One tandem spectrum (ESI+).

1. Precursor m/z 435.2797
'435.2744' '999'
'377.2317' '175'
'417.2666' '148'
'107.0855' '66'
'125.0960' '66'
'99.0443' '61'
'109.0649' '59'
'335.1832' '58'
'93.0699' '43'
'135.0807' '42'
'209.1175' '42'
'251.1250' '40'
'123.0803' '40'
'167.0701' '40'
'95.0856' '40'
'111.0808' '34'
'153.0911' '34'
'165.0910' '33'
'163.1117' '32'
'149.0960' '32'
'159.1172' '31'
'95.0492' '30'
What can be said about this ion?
Best ion formula, uncertain: C21H40NO8+. What was isolated is the M+1 isotope of that ion. RT 3.8 min.

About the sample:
Organism listed for the study: Homo sapiens
MS platform: Q Exactive
Preparation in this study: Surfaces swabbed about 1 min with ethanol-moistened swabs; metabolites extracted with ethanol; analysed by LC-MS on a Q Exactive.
Material: surface swab
Setting: house
Extract: ethanol
Project: Homechem LCMS data
Repository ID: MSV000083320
